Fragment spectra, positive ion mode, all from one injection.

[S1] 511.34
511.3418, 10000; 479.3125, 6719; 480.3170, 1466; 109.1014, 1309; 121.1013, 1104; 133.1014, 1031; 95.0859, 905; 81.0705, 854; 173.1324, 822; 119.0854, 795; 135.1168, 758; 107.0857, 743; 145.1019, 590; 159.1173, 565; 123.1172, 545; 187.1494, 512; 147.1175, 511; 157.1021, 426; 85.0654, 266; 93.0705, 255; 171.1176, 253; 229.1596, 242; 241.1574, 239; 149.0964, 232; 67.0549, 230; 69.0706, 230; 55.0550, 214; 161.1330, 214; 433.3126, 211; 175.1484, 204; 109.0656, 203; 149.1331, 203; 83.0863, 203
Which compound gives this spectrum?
By mass alone: 173.1324 C13H17+, 157.1021 C12H13+, 119.0854 C9H11+, 109.1014 C8H13+, 107.0857 C8H11+, 95.0859 C7H11+, 81.0705 C6H9+. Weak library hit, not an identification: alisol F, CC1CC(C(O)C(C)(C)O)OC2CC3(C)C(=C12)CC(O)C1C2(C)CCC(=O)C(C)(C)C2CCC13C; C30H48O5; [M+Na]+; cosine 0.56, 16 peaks. Retention 342 s.

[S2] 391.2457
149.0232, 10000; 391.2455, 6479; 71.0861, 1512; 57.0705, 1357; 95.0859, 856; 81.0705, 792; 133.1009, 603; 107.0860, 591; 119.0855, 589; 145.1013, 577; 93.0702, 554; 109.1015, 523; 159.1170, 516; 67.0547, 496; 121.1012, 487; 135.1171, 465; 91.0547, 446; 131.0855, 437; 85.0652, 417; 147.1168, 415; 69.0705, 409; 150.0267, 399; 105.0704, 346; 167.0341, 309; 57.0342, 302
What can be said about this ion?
By mass alone: 119.0855 C9H11+, 109.1015 C8H13+, 107.0860 C8H11+, 95.0859 C7H11+, 93.0702 C7H9+, 81.0705 C6H9+, 71.0861 C5H11+, 57.0705 C4H9+. Retention 342 s.

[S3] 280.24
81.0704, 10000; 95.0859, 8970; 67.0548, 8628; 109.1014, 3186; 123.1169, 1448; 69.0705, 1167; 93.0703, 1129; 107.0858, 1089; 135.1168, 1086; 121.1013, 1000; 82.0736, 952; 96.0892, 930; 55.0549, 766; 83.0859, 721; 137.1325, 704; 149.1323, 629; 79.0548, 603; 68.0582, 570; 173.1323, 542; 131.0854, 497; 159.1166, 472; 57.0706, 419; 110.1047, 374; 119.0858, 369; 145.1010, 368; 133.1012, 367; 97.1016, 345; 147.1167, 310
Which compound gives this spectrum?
By mass alone: 137.1325 C10H17+, 109.1014 C8H13+, 107.0858 C8H11+, 95.0859 C7H11+, 93.0703 C7H9+, 83.0859 C6H11+, 81.0704 C6H9+, 79.0548 C6H7+, 69.0705 C5H9+, 67.0548 C5H7+, 55.0549 C4H7+. Retention 342 s.

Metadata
Source: Euphorbiaceae
MS platform: Q-Exactive Plus
Preparation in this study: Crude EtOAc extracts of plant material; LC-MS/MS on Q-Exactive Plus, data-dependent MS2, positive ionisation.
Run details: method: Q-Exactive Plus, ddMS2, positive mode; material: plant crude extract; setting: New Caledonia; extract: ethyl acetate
Study: New Caledonian Euphorbiaceae part2
